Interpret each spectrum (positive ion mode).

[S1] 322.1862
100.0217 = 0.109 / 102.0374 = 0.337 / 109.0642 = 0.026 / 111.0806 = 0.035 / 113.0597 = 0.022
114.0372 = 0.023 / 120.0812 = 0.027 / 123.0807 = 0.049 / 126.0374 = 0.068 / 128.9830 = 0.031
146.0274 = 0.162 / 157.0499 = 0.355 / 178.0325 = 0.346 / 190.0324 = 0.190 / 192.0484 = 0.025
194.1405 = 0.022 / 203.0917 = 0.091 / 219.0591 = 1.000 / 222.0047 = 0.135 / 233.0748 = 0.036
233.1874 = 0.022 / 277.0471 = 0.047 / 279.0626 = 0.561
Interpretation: Best ion formula, uncertain: C14H28NO7+. A better scan would help confirm this. Much of the strong signal is not assigned to this ion. It comes off at 4.4 min.

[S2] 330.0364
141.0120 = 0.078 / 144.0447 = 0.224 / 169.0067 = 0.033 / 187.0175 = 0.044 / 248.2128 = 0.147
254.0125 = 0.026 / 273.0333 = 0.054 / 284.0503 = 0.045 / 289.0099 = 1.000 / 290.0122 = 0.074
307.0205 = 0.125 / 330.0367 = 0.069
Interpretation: Ranked ion formulas (unconfirmed): C15H12N3O2S2+ 0.49; C9H13N3NaO7S+ 0.39. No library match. It comes off at 4.6 min.

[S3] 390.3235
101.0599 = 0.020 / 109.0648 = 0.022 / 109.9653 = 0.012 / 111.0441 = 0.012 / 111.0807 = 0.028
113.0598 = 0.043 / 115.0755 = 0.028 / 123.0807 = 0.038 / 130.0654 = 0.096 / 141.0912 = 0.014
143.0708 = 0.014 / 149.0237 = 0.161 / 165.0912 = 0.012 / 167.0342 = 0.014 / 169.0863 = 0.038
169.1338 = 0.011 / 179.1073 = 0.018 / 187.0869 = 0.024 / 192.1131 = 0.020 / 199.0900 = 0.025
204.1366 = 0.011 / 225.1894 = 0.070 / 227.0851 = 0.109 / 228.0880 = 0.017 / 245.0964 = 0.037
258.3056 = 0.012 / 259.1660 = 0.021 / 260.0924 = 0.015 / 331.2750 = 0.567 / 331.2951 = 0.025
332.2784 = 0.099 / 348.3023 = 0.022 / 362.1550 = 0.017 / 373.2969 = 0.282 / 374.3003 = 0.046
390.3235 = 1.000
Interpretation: Best ion formula, uncertain: C22H40N5O+. Estimated probability 0.79. It comes off at 4.6 min.
Peak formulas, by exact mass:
- 111.0807 C7H11O+
- 123.0807 C8H11O+
- 130.0654 C9H8N+
- 187.0869 C11H11N2O+
- 331.2750 C21H35N2O+ (CH5N3 lost)
- 373.2969 C22H37N4O+ (NH3 lost)
- 390.3235 precursor

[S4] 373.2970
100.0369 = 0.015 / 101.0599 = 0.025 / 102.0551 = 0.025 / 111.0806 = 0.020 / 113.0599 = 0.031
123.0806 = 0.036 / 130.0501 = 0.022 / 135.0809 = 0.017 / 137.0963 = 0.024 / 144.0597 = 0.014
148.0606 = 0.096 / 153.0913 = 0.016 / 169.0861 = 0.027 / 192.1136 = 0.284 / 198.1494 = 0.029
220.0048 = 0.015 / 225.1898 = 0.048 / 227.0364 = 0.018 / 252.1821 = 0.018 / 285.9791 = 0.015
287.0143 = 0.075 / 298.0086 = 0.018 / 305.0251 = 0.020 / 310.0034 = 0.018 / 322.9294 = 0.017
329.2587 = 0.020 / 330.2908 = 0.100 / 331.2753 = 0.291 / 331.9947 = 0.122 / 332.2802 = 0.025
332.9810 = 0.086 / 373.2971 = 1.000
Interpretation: Best ion formula, uncertain: C22H37N4O+. Another ion of the same compound would help confirm this. Estimated probability 0.68. It comes off at 4.6 min.
Peak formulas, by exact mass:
- 111.0806 C7H11O+
- 123.0806 C8H11O+
- 135.0809 C9H11O+
- 137.0963 C9H13O+
- 192.1136 C10H14N3O+ (C12H23N lost)
- 329.2587 C21H33N2O+ (CH4N2 lost)
- 330.2908 C21H36N3+ (HNCO lost)
- 331.2753 C21H35N2O+ (CH2N2 lost)
- 373.2971 precursor

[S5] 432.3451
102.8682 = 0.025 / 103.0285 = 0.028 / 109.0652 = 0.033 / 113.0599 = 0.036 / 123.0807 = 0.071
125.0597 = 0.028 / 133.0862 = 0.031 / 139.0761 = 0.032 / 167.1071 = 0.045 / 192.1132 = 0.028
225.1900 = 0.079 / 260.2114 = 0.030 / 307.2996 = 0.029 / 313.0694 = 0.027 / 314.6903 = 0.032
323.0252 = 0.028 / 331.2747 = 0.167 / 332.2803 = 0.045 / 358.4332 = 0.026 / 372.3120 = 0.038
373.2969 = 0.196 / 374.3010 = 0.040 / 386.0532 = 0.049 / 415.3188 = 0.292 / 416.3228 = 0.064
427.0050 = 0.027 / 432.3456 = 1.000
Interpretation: Neutral losses: NH3 to 415.3188. Small ions: 167.1071 C10H15O2+, 139.0761 C8H11O2+, 133.0862 C6H13O3+, 125.0597 C7H9O2+, 123.0807 C8H11O+, 113.0599 C6H9O2+, 109.0652 C7H9O+. Formula: undetermined. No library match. It comes off at 4.6 min.

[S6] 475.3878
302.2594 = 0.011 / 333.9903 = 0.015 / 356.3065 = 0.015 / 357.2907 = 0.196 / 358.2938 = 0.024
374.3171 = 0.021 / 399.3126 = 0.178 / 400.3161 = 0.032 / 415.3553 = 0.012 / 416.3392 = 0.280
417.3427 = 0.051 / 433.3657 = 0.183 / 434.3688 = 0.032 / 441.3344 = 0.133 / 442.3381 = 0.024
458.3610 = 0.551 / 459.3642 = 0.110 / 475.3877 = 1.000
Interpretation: Neutral losses: NH3 to 458.3610. Ranked ion formulas (unconfirmed): C27H52N2NaO3+ 0.10. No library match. It comes off at 4.9 min.

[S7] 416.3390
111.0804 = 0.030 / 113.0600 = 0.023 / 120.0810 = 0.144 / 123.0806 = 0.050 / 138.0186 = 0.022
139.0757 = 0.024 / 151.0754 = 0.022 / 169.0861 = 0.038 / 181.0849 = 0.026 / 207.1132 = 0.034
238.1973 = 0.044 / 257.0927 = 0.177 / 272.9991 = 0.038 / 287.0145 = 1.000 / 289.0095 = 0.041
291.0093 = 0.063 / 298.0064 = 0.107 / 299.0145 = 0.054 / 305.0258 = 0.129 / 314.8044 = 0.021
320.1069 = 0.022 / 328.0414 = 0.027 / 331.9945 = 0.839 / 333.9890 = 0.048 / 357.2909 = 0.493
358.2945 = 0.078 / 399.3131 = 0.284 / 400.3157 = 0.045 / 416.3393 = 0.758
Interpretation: Neutral losses: NH3 to 399.3131. Small ions: 123.0806 C8H11O+, 120.0810 C8H10N+. Formula: undetermined. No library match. It comes off at 4.9 min.

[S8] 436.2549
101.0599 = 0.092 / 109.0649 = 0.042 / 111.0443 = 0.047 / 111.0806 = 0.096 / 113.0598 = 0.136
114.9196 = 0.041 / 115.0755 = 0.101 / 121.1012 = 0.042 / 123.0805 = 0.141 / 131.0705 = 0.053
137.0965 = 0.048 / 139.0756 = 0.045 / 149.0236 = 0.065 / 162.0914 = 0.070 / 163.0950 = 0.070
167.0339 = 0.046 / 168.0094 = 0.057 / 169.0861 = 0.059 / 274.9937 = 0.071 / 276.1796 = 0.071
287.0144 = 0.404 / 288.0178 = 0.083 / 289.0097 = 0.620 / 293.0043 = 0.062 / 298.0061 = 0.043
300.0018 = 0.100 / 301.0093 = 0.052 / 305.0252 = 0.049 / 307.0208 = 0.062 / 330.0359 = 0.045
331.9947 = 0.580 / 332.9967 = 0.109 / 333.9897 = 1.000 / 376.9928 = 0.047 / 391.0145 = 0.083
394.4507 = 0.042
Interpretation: Small ions: 131.0705 C6H11O3+, 123.0805 C8H11O+, 115.0755 C6H11O2+, 113.0598 C6H9O2+, 111.0806 C7H11O+, 101.0599 C5H9O2+. Formula: undetermined. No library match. It comes off at 5.0 min.

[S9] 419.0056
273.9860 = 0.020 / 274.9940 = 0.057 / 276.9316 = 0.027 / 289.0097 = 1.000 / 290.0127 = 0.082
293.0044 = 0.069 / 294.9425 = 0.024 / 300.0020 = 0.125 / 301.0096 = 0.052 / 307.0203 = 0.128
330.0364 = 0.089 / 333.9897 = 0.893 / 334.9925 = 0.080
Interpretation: Reads as iron adduct ion (FeC17H15O9+). Estimated probability 0.53. It comes off at 5.0 min.

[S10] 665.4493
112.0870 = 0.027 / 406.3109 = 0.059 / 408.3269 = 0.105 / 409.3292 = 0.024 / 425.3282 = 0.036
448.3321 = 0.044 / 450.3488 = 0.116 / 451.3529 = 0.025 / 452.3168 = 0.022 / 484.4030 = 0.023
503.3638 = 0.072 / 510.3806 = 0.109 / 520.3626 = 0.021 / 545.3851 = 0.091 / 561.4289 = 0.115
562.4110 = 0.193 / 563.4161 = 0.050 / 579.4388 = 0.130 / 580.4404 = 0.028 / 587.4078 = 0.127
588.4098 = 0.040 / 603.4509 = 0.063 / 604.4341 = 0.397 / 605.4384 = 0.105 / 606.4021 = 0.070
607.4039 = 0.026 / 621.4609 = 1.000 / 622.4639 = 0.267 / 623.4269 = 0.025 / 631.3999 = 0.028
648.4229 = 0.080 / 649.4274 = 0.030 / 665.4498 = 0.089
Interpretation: Neutral losses: CO2 to 621.4609. Ranked ion formulas (unconfirmed): C35H61N4O8+ 0.70. If right, neutral C35H60N4O8, [M+H]+. Assuming C35H61N4O8+: fragment formulas: 648.4229 C35H58N3O8+, 621.4609 C34H61N4O6+, 606.4021 C34H56NO8+, 604.4341 C34H58N3O6+, 603.4509 C34H59N4O5+, 587.4078 C34H55N2O6+, 579.4388 C33H59N2O6+, 562.4110 C33H56NO6+, 561.4289 C33H57N2O5+, 510.3806 C29H52NO6+, 503.3638 C33H47N2O2+, 408.3269 C28H42NO+. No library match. It comes off at 5.1 min.

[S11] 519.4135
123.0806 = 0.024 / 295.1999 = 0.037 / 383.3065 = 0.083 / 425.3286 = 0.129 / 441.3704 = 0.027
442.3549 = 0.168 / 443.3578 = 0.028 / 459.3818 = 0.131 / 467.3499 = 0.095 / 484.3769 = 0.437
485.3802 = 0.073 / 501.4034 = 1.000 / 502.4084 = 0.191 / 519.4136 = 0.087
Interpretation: Neutral losses: H2O to 501.4034, H2O + NH3 to 484.3769. Formula: undetermined. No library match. It comes off at 5.2 min.

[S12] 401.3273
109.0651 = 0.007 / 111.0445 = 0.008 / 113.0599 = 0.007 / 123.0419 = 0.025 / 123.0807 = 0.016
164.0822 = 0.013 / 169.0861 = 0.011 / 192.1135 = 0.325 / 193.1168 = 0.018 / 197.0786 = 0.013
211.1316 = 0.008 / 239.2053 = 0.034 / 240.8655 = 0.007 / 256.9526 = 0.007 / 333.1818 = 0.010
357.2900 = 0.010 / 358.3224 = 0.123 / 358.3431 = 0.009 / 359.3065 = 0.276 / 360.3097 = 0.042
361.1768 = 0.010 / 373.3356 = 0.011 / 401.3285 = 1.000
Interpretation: Neutral losses: HNCO to 358.3224. Ranked ion formulas (unconfirmed): C24H41N4O+ 0.22. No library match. It comes off at 5.3 min.

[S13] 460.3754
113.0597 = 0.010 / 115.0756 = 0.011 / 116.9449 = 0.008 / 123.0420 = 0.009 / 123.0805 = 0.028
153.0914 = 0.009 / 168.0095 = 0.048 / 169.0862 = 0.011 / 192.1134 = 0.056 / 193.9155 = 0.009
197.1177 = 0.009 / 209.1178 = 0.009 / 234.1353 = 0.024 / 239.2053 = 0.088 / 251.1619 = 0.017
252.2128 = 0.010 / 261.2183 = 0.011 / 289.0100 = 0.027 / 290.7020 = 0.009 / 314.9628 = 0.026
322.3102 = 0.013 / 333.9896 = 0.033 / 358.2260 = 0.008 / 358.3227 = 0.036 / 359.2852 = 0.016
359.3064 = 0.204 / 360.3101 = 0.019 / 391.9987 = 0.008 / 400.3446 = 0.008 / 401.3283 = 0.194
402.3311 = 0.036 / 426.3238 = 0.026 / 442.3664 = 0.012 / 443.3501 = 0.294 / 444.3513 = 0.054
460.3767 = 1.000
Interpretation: Neutral losses: NH3 to 443.3501. Small ions: 123.0805 C8H11O+. Formula: undetermined. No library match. It comes off at 5.3 min.

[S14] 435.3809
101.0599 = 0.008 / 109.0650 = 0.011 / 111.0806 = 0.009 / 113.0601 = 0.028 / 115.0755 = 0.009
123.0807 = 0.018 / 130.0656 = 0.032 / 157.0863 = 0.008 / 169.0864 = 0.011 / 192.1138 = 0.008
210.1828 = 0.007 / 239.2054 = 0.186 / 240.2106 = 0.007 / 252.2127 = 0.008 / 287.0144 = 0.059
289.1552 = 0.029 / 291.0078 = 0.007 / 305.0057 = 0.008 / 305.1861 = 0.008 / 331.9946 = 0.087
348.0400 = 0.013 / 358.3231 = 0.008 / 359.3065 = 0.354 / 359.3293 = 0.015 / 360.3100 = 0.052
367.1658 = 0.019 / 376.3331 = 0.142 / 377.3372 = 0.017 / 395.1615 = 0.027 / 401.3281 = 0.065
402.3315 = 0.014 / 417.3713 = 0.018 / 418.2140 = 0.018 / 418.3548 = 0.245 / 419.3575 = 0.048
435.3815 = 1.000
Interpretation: Neutral losses: NH3 to 418.3548. Small ions: 130.0656 C9H8N+, 113.0601 C6H9O2+. Formula: undetermined. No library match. It comes off at 5.3 min.

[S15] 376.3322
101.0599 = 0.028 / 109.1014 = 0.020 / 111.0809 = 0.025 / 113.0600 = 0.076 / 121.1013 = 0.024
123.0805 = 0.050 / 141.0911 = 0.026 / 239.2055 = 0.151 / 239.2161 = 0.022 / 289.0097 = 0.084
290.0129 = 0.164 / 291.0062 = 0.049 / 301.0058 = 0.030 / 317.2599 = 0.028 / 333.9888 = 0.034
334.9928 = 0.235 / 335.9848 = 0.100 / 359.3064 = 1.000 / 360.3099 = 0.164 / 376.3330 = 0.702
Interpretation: Neutral losses: NH3 to 359.3064. Ranked ion formulas (unconfirmed): C23H42N3O+ 0.52. If right, neutral C23H41N3O, [M+H]+. Assuming C23H42N3O+: peaks explained: 359.3064 C23H39N2O+, 123.0805 C8H11O+. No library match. It comes off at 5.3 min.

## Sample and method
Organism or sample type: Pseudomonas sp. GV062
Acquired on: Q Exactive
Method: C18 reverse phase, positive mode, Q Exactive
Material: culture supernatant
Strain: Pseudomonas sp. GV062
Extract: methanol-water (1:1)
Medium: R2A
Study: Populus trees 153 microbial isolates
Repository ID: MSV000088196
